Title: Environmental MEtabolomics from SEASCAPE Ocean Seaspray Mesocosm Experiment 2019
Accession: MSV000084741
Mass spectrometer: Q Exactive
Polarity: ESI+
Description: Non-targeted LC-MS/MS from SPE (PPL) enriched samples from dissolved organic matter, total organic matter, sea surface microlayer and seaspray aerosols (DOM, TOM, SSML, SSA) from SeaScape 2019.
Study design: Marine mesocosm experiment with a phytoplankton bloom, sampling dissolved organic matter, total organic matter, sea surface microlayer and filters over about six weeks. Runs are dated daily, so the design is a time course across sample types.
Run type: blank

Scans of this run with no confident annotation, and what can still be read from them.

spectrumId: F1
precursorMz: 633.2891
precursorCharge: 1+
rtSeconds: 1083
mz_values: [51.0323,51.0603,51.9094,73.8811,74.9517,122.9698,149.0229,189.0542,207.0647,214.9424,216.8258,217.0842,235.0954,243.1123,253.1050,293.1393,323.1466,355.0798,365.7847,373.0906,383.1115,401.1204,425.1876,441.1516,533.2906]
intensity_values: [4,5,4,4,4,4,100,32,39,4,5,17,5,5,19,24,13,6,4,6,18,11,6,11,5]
label: [null,null,null,null,null,null,"C8H5O3+","C11H9O3+","C11H11O4+",null,null,null,"C13H15O4+",null,null,null,null,"C19H15O7+",null,"C19H17O8+","C21H19O7+",null,null,null,null]
Call: Ion formula probably C33H45O12+. Confidence 0.58.

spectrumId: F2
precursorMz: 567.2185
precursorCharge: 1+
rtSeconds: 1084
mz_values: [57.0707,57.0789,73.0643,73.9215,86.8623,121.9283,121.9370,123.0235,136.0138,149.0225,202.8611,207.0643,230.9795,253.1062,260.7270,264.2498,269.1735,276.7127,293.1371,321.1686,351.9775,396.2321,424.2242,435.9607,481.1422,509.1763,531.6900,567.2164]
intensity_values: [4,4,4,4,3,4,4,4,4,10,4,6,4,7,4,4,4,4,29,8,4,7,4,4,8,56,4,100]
label: ["C4H9+",null,"C4H9O+",null,null,null,null,null,null,"C8H5O3+",null,"C11H11O4+",null,"C13H17O5+",null,null,"C15H25O4+",null,"C16H21O5+","C18H25O5+",null,null,null,null,null,"C26H30NaO9+ (loss of C3H6O)",null,"C29H36NaO10+ (precursor)"]
Call: Ion formula probably C29H36NaO10+. Confidence 0.83.

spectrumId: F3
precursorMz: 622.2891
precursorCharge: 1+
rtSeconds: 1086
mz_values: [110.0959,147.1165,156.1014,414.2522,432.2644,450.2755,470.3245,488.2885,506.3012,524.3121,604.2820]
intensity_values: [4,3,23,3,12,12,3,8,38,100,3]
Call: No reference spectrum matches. Formula: undetermined. Neutral losses: H3PO4 to 524.3121. Small ions: 156.1014 C8H14NO2+.

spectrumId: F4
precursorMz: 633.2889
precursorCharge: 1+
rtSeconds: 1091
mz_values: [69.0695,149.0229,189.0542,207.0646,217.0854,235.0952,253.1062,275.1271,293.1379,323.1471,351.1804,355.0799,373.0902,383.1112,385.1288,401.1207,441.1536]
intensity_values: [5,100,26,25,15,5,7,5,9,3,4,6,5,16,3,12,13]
label: ["C5H9+","C8H5O3+","C11H9O3+","C11H11O4+","C13H13O3+","C13H15O4+","C13H17O5+","C16H19O4+","C16H21O5+",null,"C19H27O6+","C19H15O7+","C19H17O8+","C21H19O7+",null,null,"C24H25O8+"]
Call: Ion formula probably C33H45O12+. Confidence 0.58.

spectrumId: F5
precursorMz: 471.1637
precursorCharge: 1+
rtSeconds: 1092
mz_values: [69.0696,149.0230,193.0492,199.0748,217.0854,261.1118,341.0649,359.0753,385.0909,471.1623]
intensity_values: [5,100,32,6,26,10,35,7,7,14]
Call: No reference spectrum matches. Ranked ion formulas (unconfirmed): C25H27O9+, score 0.85; C17H31N2O11S+, score 0.10. Assuming C25H27O9+: fragments: 385.0909 C20H17O8+, 359.0753 C18H15O8+, 341.0649 C18H13O7+, 261.1118 C15H17O4+, 217.0854 C13H13O3+, 199.0748 C13H11O2+, 193.0492 C10H9O4+, 149.0230 C8H5O3+, 69.0696 C5H9+.

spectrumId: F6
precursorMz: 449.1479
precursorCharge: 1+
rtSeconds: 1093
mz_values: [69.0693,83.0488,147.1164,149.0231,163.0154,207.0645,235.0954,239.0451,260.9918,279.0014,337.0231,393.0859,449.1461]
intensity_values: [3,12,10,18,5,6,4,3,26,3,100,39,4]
label: [null,"C5H7O+","C11H15+","C8H5O3+","C5H8O4P+","C11H11O4+",null,null,"C5H11O8P2+",null,"C11H15O8P2+","C15H23O8P2+ (loss of C4H8)","C19H31O8P2+ (precursor)"]
Call: Likely formula C19H30O8P2 ([M+H]+, ion C19H31O8P2+). Confidence 0.71.
Structure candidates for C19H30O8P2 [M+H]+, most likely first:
  CC(C)(C)c1ccc(OP2(=O)OCC3(COP(=O)(O)OC3)CO2)c(C(C)(C)C)c1: 0.51
  other: 0.49

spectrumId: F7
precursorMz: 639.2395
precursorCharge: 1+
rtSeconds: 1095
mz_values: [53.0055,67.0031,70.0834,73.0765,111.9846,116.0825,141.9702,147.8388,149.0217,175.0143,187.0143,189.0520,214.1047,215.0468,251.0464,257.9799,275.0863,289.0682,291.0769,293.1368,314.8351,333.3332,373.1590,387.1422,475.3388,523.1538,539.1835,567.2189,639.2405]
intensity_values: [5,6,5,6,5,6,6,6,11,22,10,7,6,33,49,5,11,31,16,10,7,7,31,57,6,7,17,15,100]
label: [null,"H3O4+",null,null,null,null,null,null,null,null,null,"C9H10NaO3+",null,"C14H8NaO+",null,null,null,"C13H14NaO6+",null,"C16H21O5+",null,null,null,"C21H23O7+",null,null,null,"C29H36NaO10+ (loss of C3H4O2)","C32H40NaO12+ (precursor)"]
Call: Likely formula C32H40O12 ([M+Na]+, ion C32H40NaO12+). Confidence 0.71.

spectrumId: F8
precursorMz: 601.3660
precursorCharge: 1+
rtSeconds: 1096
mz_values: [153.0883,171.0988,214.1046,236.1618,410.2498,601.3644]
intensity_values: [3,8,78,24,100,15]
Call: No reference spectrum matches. Ranked ion formulas (unconfirmed): C28H54N2NaO10+, score 0.12.

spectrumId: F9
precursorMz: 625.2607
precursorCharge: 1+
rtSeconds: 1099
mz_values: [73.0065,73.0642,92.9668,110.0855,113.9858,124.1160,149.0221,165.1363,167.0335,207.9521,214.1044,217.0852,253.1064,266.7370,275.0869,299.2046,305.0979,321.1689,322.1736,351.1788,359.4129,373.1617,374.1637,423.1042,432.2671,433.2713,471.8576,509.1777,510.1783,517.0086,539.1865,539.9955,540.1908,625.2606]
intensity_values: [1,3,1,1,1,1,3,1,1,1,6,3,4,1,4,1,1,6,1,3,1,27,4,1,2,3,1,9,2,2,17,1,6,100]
label: [null,"C4H9O+",null,null,null,null,"C8H5O3+",null,"C8H7O4+",null,null,"C13H13O3+","C13H17O5+",null,null,null,"C14H18NaO6+","C18H25O5+",null,"C19H27O6+",null,"C19H26NaO6+",null,"C21H20NaO8+",null,null,null,"C26H30NaO9+",null,null,"C27H32NaO10+ (loss of C5H10O)",null,null,"C32H42NaO11+ (precursor)"]
Call: Ion formula probably C32H42NaO11+. Confidence 0.51.

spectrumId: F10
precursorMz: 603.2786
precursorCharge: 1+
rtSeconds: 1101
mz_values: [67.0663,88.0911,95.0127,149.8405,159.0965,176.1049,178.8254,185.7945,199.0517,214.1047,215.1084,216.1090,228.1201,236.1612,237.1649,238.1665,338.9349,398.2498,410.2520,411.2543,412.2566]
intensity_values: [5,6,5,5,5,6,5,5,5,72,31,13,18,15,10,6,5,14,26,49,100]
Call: Ion formula probably C32H43O11+. This ion alone may not settle the call. Some main peaks are unassigned, so the spectrum may be mixed.

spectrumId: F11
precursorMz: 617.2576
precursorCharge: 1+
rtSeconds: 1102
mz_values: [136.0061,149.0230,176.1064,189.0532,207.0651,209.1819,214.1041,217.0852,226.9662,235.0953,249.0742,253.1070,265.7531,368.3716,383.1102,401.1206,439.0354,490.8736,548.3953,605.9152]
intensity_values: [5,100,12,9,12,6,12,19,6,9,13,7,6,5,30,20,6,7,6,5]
label: [null,"C8H5O3+",null,null,"C11H11O4+",null,null,"C13H13O3+","C4H3O11+","C13H15O4+",null,"C13H17O5+",null,null,null,null,null,null,null,null]
Call: Likely formula C32H40O12 ([M+H]+, ion C32H41O12+). Confidence 0.82.

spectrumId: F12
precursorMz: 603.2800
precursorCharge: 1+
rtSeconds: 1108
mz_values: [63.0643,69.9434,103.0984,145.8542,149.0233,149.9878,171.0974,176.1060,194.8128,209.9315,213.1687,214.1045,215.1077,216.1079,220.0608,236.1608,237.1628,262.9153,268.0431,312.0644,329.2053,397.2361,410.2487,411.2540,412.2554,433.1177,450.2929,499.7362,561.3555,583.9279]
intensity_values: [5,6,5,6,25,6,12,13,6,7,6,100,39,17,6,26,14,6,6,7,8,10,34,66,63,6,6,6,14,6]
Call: The ion is C32H43O11+. This ion alone may not settle the call.

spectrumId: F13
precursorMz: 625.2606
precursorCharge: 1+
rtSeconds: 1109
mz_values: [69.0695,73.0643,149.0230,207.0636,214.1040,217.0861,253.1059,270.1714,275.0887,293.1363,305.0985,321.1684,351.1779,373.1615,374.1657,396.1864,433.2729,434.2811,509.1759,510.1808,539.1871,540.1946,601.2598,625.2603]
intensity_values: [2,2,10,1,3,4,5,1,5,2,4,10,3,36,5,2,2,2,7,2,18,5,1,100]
label: ["C5H9+","C4H9O+","C8H5O3+",null,null,"C13H13O3+","C13H17O5+",null,"C13H16NaO5+","C14H22NaO5+","C14H18NaO6+","C18H25O5+","C17H28NaO6+","C19H26NaO6+",null,null,"C29H37O3+",null,"C26H30NaO9+",null,"C27H32NaO10+ (loss of C5H10O)","C27H33NaO10+•",null,"C32H42NaO11+ (precursor)"]
Call: Ion formula probably C32H42NaO11+. Confidence 0.51.

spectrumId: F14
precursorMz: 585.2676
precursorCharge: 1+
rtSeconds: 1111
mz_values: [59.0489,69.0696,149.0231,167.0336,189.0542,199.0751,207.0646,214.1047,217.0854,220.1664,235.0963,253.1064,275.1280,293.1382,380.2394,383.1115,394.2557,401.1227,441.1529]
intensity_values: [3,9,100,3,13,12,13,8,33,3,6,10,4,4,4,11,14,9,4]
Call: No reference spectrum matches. Ranked ion formulas (unconfirmed): C32H41O10+, score 0.54. Top candidate: [M+H]+ of C32H40O10. Assuming C32H41O10+: fragment formulas: 441.1529 C24H25O8+, 401.1227 C21H21O8+, 383.1115 C21H19O7+, 275.1280 C16H19O4+, 253.1064 C13H17O5+, 235.0963 C13H15O4+, 217.0854 C13H13O3+, 207.0646 C11H11O4+, 199.0751 C13H11O2+, 189.0542 C11H9O3+, 149.0231 C8H5O3+, 69.0696 C5H9+.

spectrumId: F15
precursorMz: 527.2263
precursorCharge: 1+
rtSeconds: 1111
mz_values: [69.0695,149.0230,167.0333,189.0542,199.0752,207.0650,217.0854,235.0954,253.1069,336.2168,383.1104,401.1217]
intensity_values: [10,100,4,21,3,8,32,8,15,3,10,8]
label: ["C5H9+","C8H5O3+",null,"C11H9O3+",null,"C11H11O4+","C13H13O3+","C13H15O4+","C13H17O5+",null,null,"C21H21O8+"]
Call: Ion formula probably C29H35O9+. Confidence 0.64.

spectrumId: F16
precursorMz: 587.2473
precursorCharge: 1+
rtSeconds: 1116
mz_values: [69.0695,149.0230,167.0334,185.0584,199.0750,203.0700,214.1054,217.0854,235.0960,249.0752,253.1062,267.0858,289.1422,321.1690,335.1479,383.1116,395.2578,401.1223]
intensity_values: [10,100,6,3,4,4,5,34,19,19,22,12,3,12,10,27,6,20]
label: ["C5H9+","C8H5O3+","C8H7O4+",null,"C13H11O2+","C12H11O3+",null,"C13H13O3+","C13H15O4+","C13H13O5+","C13H17O5+","C13H15O6+",null,"C18H25O5+","C18H23O6+","C21H19O7+","C26H35O3+","C21H21O8+"]
Call: Ion formula probably C31H39O11+. Confidence 0.82.
